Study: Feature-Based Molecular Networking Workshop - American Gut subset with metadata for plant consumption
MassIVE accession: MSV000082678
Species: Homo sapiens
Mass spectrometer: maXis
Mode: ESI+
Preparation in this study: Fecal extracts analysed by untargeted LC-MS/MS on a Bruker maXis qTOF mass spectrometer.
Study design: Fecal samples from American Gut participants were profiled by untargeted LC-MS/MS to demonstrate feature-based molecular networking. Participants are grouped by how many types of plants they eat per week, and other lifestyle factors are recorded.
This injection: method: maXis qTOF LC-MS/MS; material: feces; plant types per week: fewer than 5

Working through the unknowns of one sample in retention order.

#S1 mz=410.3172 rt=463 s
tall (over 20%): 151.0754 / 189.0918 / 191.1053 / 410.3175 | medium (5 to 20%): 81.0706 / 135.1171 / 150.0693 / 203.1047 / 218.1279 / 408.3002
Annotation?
By mass alone: 135.1171 C10H15+, 81.0706 C6H9+. Formula: undetermined. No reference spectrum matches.

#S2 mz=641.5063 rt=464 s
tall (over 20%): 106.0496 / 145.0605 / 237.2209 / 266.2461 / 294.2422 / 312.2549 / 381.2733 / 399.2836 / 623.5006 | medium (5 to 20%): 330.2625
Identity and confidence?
Ion C36H69N2O7+, likely [M+H]+ of C36H68N2O7; structure open.
Peaks: 106.0496: C3H8NO3+; 145.0605: C5H9N2O3+; 237.2209: C16H29O+; 294.2422: C18H32NO2+; 312.2549: C18H34NO3+; 330.2625: C18H36NO4+; 399.2836: C21H39N2O5+; 623.5006: C36H67N2O6+ loss of H2O
Ranked candidates for C36H68N2O7 [M+H]+: 0.14 Topostin D (D640), CCCCCCCCCCCCCC(CC(=O)NCC(=O)NC(CO)C(=O)O)OC(=O)CCCCCCCCCCCC(C)C; 0.14 CC(C)CCCCCCCCCCCC(=O)OC(CCCCCCCCCCC(C)C)CC(=O)NCC(=O)NC(CO)C(=O)O; 0.04 NAGlySer 15:0/16:0, CCCCCCCCCCCCCCC(=O)OC(CCCCCCCC)CCCCCCC(=O)NCC(=O)NC(CO)C(=O)O; 0.68 something else

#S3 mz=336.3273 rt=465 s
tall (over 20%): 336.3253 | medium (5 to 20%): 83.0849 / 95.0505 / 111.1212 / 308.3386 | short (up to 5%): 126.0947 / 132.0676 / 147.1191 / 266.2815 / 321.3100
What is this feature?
Ion formula probably C22H42NO+. This scan alone may not settle the call.

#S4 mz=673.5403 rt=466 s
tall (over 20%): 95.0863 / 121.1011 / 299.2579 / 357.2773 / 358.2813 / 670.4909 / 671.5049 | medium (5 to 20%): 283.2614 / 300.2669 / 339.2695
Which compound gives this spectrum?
Ion formula probably C42H73O6+.
Peaks: 95.0863: C7H11+; 121.1011: C9H13+; 299.2579: C18H35O3+; 339.2695: C24H35O+; 357.2773: C24H37O2+

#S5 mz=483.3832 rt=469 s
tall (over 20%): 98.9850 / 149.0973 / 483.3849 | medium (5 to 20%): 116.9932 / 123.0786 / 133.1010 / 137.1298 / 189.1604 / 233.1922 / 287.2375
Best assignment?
Ion formula probably C32H51O3+. The call may need more than this one scan.

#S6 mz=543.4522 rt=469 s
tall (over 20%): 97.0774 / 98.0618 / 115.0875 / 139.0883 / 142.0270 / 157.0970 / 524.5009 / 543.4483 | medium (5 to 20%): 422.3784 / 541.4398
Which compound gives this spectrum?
By mass alone: 115.0875 C5H11N2O+, 97.0774 C5H9N2+. Formula: undetermined. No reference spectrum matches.

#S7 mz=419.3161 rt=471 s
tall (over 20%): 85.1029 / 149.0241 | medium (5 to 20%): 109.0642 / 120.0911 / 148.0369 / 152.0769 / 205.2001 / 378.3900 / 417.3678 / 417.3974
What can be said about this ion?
Ion formula C26H43O4+; adduct and structure open. Much of the strong signal is not assigned to this ion.

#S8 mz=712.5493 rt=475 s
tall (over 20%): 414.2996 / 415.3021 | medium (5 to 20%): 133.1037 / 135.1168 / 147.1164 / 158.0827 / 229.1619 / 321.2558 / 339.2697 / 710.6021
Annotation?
Ion formula probably C44H74NO6+.
Peaks: 135.1168: C10H15+; 147.1164: C11H15+; 158.0827: C7H12NO3+; 339.2697: C24H35O+; 414.2996: C26H40NO3+
Ranked candidates for C44H73NO6 [M+H]+: 0.38 CCCCCC=CCC=CCCCCCCCC(=O)OC1CCC2(C)C(CCC3C2CC(O)C2(C)C(C(C)CCC(=O)NCC(=O)O)CCC32)C1; 0.62 something else

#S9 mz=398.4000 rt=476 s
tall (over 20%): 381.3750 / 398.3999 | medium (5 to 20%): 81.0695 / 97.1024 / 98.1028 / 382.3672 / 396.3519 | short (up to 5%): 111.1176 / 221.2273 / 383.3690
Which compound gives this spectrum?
Ion formula C25H52NO2+; adduct and structure open.

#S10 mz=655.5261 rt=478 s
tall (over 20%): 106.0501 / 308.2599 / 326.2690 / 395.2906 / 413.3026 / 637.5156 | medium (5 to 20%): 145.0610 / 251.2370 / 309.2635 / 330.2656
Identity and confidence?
Ion C37H71N2O7+, likely [M+H]+ of C37H70N2O7; structure open.
Peaks: 106.0501: C3H8NO3+; 145.0610: C5H9N2O3+; 251.2370: C17H31O+; 308.2599: C19H34NO2+; 326.2690: C19H36NO3+; 330.2656: C18H36NO4+; 395.2906: C22H39N2O4+; 413.3026: C22H41N2O5+; 637.5156: C37H69N2O6+ loss of H2O
Ranked candidates for C37H70N2O7 [M+H]+: 0.30 CC(C)CCCCCCCCCCCC(=O)OC(CCCCCCCCCCCC(C)C)CC(=O)NCC(=O)NC(CO)C(=O)O; 0.07 NAGlySer 15:0/17:0, CCCCCCCCCCCCCCC(=O)OC(CCCCCCCC)CCCCCCCC(=O)NCC(=O)NC(CO)C(=O)O; 0.63 something else

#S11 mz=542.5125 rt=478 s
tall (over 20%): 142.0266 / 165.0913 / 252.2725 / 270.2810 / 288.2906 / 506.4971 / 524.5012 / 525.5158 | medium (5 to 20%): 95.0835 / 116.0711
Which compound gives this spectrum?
Mass differences fit H2O to 524.5012. By mass alone: 116.0711 C5H10NO2+. Formula: undetermined. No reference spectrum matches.

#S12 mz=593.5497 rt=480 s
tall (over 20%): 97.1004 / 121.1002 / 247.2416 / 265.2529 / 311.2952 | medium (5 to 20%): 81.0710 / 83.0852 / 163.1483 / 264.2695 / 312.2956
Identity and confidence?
Ion formula C38H73O4+; adduct and structure open. This scan alone may not settle the call.
Peaks: 81.0710: C6H9+; 83.0852: C6H11+; 97.1004: C7H13+; 163.1483: C12H19+; 247.2416: C18H31+; 265.2529: C18H33O+; 311.2952: C20H39O2+

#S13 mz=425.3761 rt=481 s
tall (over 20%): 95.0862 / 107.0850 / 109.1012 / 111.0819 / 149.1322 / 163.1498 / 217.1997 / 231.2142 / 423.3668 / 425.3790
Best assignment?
Ion formula probably C30H49O+.

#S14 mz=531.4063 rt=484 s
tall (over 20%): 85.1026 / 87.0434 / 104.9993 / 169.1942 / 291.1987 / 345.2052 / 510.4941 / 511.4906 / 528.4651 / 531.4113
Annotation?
By mass alone: 87.0434 C4H7O2+, 85.1026 C6H13+. Formula: undetermined. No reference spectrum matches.

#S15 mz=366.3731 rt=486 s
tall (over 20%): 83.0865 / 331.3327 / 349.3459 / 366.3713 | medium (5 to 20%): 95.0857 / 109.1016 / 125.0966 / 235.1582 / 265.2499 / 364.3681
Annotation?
Likely the lipid FA 24:1 amide (C24H47NO, [M+H]+).

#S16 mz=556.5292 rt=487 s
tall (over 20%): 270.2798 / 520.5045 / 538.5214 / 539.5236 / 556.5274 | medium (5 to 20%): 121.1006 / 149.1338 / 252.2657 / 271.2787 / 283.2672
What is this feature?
Ion C34H70NO4+, likely [M+H]+ of C34H69NO4; structure open.
Peaks: 121.1006: C9H13+; 149.1338: C11H17+; 270.2798: C17H36NO+; 538.5214: C34H68NO3+ loss of H2O; 556.5274: C34H70NO4+ (precursor)

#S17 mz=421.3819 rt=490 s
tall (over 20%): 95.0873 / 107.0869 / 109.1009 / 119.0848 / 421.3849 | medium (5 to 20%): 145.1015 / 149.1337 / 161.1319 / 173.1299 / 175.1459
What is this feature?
By mass alone: 149.1337 C11H17+, 145.1015 C11H13+, 109.1009 C8H13+, 107.0869 C8H11+. Candidate ion formulas, none certain: C31H49+ 0.39; C26H49N2O2+ 0.13. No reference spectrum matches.

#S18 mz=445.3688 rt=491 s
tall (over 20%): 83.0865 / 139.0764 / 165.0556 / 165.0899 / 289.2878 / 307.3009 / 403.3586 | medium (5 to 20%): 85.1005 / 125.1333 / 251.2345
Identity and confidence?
Ion formula probably C29H49O3+. This scan alone may not settle the call.

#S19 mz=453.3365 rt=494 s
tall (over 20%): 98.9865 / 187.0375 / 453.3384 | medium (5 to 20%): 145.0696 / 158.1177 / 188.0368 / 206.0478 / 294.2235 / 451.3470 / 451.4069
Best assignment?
Ion formula probably C30H45O3+.

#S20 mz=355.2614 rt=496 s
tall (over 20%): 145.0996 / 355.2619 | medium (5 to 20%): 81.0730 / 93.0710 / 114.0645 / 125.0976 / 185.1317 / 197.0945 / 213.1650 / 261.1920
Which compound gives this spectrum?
Ion formula probably C24H35O2+. The call may need more than this one scan.

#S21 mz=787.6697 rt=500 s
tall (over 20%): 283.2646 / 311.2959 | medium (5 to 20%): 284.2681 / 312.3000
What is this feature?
[M+H]+ of C46H90O9; a weak lead is CCCCCCCCCCCCCCCCCC(=O)OCCOCCOCCOCCOCCOCCOC(=O)CCCCCCCCCCCCCCC or something close to it.
Peaks: 283.2646: C18H35O2+; 311.2959: C20H39O2+
Ranked candidates for C46H90O9 [M+H]+: 0.65 CCCCCCCCCCCCCCCCCC(=O)OCCOCCOCCOCCOCCOCCOC(=O)CCCCCCCCCCCCCCC; 0.35 something else

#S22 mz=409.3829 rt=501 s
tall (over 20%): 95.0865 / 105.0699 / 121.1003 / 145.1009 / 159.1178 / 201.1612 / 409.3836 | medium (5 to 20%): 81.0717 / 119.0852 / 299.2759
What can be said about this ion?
Ion formula probably C30H49+.

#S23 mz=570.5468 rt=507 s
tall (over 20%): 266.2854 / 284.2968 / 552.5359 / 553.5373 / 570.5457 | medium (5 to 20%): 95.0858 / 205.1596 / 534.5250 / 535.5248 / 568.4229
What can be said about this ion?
A weak lead: Cer 35:0;O3, C35H71NO4, [M+H]+.
Peaks: 95.0858: C7H11+; 205.1596: C14H21O+; 266.2854: C18H36N+; 284.2968: C18H38NO+; 534.5250: C35H68NO2+ loss of 2 H2O; 552.5359: C35H70NO3+ loss of H2O; 570.5457: C35H72NO4+ (precursor)

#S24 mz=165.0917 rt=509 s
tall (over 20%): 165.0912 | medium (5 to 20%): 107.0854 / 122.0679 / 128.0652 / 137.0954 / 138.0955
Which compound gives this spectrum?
Ion formula probably C10H13O2+.

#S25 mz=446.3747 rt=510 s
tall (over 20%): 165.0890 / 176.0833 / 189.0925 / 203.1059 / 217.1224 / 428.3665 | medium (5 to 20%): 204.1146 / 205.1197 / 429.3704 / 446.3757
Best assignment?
Mass differences fit H2O to 428.3665. Candidate ion formulas, none certain: C27H48N3O2+ 0.81; C25H53NO3P+ 0.10. Top candidate: [M+H]+ of C27H47N3O2. Under C27H48N3O2+: assigned ions: 428.3665 C27H46N3O+, 217.1224 C14H17O2+, 204.1146 C11H14N3O+, 189.0925 C12H13O2+. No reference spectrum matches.

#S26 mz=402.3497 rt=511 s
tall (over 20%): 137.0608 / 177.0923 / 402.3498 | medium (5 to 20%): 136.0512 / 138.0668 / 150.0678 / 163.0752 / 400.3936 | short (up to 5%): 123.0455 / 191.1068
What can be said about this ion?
By mass alone: 123.0455 C7H7O2+. Candidate ion formulas, none certain: C23H49NO2P+ 0.09. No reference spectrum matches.

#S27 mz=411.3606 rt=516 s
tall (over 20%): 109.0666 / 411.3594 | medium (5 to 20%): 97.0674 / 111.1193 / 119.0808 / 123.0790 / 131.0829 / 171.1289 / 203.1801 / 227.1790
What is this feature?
By mass alone: 119.0808 C4H11N2O2+. Formula: undetermined. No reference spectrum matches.

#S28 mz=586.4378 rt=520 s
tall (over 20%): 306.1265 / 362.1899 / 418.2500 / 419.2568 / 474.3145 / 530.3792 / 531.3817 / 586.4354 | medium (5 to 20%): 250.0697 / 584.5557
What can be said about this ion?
Formula: undetermined. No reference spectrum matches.

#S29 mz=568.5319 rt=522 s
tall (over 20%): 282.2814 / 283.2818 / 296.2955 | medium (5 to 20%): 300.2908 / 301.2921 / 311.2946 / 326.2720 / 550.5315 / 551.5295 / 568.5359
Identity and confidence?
Ion C35H70NO4+, likely [M+H]+ of C35H69NO4; structure open.
Peaks: 282.2814: C18H36NO+; 296.2955: C19H38NO+; 300.2908: C18H38NO2+; 311.2946: C20H39O2+; 326.2720: C19H36NO3+; 568.5359: C35H70NO4+ (precursor)

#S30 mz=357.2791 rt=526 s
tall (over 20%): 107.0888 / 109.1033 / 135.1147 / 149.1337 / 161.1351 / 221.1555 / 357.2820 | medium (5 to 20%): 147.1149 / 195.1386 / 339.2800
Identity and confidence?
Ion formula probably C24H37O2+.

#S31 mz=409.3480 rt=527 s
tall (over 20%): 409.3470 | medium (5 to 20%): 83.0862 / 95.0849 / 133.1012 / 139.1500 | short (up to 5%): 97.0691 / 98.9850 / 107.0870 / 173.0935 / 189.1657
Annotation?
Ion formula probably C29H45O+.

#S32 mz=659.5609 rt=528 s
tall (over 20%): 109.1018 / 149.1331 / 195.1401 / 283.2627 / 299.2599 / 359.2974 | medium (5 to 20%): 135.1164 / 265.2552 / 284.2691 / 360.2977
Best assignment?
Ion formula probably C42H75O5+.
Peaks: 109.1018: C8H13+; 135.1164: C10H15+; 149.1331: C11H17+; 265.2552: C18H33O+; 283.2627: C18H35O2+; 299.2599: C18H35O3+; 359.2974: C24H39O2+

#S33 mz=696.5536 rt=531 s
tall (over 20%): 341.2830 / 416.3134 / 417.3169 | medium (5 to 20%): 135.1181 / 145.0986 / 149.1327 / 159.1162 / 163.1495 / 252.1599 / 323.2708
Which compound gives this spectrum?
Ion formula C44H74NO5+; adduct and structure open.

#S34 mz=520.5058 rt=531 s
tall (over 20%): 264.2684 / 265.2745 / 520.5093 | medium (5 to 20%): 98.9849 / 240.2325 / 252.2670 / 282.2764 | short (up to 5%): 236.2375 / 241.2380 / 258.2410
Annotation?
Ion formula probably C34H66NO2+. This ion alone may not settle the call.
Peaks: 236.2375: C16H30N+; 240.2325: C15H30NO+; 264.2684: C18H34N+; 520.5093: C34H66NO2+ (precursor)
